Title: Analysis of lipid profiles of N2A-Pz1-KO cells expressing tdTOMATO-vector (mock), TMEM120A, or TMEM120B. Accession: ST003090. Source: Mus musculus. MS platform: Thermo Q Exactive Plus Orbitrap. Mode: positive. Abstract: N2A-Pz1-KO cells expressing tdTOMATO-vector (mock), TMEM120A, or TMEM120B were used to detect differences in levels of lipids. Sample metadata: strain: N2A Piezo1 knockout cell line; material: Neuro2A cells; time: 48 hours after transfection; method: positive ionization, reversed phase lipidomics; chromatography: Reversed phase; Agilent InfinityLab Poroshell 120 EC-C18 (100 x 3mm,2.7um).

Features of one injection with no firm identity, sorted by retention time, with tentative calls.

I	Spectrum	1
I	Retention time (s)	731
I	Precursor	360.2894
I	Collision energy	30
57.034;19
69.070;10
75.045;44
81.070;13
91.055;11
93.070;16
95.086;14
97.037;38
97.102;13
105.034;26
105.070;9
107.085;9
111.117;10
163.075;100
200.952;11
Best ion formula, uncertain: C23H38NO2+. (p = 0.82) The spectrum may be mixed.
Annotated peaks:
57.034: C3H5O+
69.070: C5H9+
75.045: C3H7O2+
81.070: C6H9+
91.055: C7H7+
93.070: C7H9+
95.086: C7H11+
97.102: C7H13+
105.034: C7H5O+
105.070: C8H9+
107.085: C8H11+
111.117: C8H15+
163.075: C10H11O2+ (loss of C13H27N)

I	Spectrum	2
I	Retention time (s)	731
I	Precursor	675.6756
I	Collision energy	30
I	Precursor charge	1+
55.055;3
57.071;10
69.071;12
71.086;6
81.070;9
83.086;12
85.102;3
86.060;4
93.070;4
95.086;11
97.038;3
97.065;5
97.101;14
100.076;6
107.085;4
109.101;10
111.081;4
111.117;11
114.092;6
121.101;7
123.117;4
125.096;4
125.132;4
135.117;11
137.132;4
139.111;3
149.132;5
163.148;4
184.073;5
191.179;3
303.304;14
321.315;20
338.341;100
Best ion formula, uncertain: C44H87N2O2+.

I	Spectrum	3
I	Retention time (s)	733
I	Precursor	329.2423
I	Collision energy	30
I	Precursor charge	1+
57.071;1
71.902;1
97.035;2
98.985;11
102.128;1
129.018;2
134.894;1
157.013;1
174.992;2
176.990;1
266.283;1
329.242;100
Fragments with one fitting formula: 102.128 C6H16N+. No formula scored well. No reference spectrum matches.
